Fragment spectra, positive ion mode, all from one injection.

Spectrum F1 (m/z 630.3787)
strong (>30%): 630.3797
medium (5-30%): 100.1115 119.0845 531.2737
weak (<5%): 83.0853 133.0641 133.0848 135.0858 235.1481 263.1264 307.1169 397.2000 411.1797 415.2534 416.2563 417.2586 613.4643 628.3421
Fragments with one fitting formula: 100.1115 C6H14N+. Tentative formulas, best first: C32H57NO9P+ (89% of fragment height). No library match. RT = 133 s

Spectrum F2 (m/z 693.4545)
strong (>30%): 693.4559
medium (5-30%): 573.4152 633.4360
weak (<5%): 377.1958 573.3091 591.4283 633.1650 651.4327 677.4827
Best ion formula, uncertain: C34H70KO11+. Another ion of the same compound would help confirm this. (p = 0.66). RT = 134 s.
Annotated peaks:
- 573.4152: C30H62KO7+
- 633.4360: C32H66KO9+ (C2H4O2 lost)
- 693.4559: C34H70KO11+ precursor

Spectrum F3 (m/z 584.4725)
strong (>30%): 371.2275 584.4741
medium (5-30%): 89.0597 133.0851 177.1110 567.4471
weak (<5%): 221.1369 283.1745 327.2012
C30H66NO9+; most likely C30H62O9 as [M+NH4]+. No structure assigned. (p = 0.81). RT = 138 s.
Ranked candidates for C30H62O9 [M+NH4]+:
- CCCCCCCCCCCCCCOCCOCCOCCOCCOCCOCCOCCOCCO: 0.43
- CCCCCCCCCCCCC(C)OCCOCCOCCOCCOCCOCCOCCOCCO (in silico): 0.05
- none of these: 0.52
Annotated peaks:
- 89.0597: C4H9O2+
- 133.0851: C6H13O3+
- 177.1110: C8H17O4+
- 221.1369: C10H21O5+
- 327.2012: C14H31O8+
- 371.2275: C16H35O9+
- 567.4471: C30H63O9+ (NH3 lost)
- 584.4741: C30H66NO9+ precursor

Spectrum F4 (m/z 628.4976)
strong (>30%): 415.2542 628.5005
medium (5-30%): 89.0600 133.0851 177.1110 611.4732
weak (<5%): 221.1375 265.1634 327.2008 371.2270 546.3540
C32H70NO10+; most likely C32H66O10 as [M+NH4]+. No structure assigned. Likely class: Organooxygen compounds. (p = 0.84). RT = 139 s.
Ranked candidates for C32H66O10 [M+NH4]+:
- CCCCCCCCCCCCCCOCCOCCOCCOCCOCCOCCOCCOCCOCCO: 0.44
- CCCCCCCCCCCCC(C)OCCOCCOCCOCCOCCOCCOCCOCCOCCO (in silico): 0.03
- none of these: 0.53
Annotated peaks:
- 89.0600: C4H9O2+
- 133.0851: C6H13O3+
- 177.1110: C8H17O4+
- 221.1375: C10H21O5+
- 371.2270: C16H35O9+
- 415.2542: C18H39O10+
- 611.4732: C32H67O10+ (NH3 lost)
- 628.5005: C32H70NO10+ precursor

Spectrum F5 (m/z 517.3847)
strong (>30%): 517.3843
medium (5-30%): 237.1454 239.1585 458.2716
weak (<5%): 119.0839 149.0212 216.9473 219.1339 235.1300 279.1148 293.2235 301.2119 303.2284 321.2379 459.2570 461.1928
Best ion formula, uncertain: C30H54NaO5+. (p = 0.57). RT = 140 s.
Annotated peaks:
- 219.1339: C12H20NaO2+
- 237.1454: C12H22NaO3+
- 301.2119: C18H30NaO2+
- 303.2284: C18H32NaO2+
- 321.2379: C18H34NaO3+
- 517.3843: C30H54NaO5+ precursor

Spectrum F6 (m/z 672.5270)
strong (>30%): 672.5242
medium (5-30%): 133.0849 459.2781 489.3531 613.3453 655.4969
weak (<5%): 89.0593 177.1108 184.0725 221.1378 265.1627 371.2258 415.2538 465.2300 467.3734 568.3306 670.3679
[M+NH4]+ of C34H70O11; a weak lead is CCCCCCCCCCCCCCOCCOCCOCCOCCOCCOCCOCCOCCOCCOCCO or something close to it. Likely class: Organooxygen compounds. (p = 0.55). RT = 142 s.
Ranked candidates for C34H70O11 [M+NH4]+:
- CCCCCCCCCCCCCCOCCOCCOCCOCCOCCOCCOCCOCCOCCOCCO: 0.55
- none of these: 0.45
Annotated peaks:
- 89.0593: C4H9O2+
- 133.0849: C6H13O3+
- 177.1108: C8H17O4+
- 221.1378: C10H21O5+
- 371.2258: C16H35O9+
- 415.2538: C18H39O10+
- 459.2781: C20H43O11+
- 655.4969: C34H71O11+ (NH3 lost)
- 672.5242: C34H74NO11+ precursor

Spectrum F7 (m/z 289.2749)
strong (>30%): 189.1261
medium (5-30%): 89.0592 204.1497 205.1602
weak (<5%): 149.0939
Best ion formula, uncertain: C17H37O3+. A better scan would help confirm this. RT = 142 s

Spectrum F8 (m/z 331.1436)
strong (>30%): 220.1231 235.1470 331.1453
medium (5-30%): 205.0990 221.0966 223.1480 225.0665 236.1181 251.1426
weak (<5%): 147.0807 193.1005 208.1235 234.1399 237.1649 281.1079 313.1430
Tentative formulas, best first: C21H19N2O2+ (91% of fragment height). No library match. RT = 142 s

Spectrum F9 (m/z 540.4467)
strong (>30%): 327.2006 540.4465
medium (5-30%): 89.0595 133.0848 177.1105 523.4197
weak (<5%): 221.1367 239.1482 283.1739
C28H62NO8+; most likely C28H58O8 as [M+NH4]+. No structure assigned. (p = 0.87). RT = 143 s.
Ranked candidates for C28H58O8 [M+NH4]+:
- CCCCCCCCCCCCCCOCCOCCOCCOCCOCCOCCOCCO: 0.26
- CCCCCCCCCCCCC(C)OCCOCCOCCOCCOCCOCCOCCO (in silico): 0.06
- none of these: 0.68
Annotated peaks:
- 283.1739: C12H27O7+
- 327.2006: C14H31O8+
- 523.4197: C28H59O8+ (NH3 lost)
- 540.4465: C28H62NO8+ precursor

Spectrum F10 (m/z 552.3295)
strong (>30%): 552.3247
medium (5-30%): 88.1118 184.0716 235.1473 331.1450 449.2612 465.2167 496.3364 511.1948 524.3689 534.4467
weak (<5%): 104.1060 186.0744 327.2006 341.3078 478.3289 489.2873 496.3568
Fragments with one fitting formula: 104.1060 C5H14NO+, 88.1118 C5H14N+. No confident formula. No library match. RT = 143 s

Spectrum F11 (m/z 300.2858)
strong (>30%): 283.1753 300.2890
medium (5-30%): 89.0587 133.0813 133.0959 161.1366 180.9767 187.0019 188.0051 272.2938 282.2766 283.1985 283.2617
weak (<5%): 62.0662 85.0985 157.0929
Fragments with one fitting formula: 89.0587 C4H9O2+. Often a marker: 89.0587 (polyethylene glycol unit); isomers are possible. No confident formula. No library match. RT = 145 s

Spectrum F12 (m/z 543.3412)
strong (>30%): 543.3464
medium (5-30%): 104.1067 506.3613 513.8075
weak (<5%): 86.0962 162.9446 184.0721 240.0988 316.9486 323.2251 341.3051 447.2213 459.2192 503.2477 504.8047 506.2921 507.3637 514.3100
Fragments with one fitting formula: 104.1067 C5H14NO+, 86.0962 C5H12N+. Often a marker: 104.1067 (choline); isomers are possible. No confident formula. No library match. RT = 145 s

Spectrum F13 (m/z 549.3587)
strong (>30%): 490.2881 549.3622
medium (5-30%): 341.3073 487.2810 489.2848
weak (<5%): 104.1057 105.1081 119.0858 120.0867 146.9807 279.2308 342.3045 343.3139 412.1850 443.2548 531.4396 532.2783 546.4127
Fragments with one fitting formula: 119.0858 C9H11+, 104.1057 C5H14NO+. No confident formula. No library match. RT = 146 s

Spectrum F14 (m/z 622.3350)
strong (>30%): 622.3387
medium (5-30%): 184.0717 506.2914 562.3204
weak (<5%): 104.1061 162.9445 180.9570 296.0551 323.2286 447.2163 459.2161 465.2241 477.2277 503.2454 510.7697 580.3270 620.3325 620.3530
Fragments with one fitting formula: 104.1061 C5H14NO+. Often a marker: 104.1061 (choline); isomers are possible. No confident formula. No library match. RT = 146 s

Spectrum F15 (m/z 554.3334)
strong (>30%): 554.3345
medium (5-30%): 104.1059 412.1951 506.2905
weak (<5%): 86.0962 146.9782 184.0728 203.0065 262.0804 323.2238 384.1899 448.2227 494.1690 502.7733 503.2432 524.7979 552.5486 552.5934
Fragments with one fitting formula: 104.1059 C5H14NO+, 86.0962 C5H12N+. Often a marker: 104.1059 (choline); isomers are possible. No confident formula. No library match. RT = 148 s

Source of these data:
Preparation in this study: Serum lipid extraction.
Study design: Serum lipidomics of patients with secondary progressive multiple sclerosis (SPMS) compared with benign multiple sclerosis (BMS). The aim is to find lipid biomarkers that distinguish SPMS from BMS. Pooled plasma, lipid standards and experiment pool runs serve as controls.
Run type: pooled QC
Method: LC-QTOF positive mode
Dataset: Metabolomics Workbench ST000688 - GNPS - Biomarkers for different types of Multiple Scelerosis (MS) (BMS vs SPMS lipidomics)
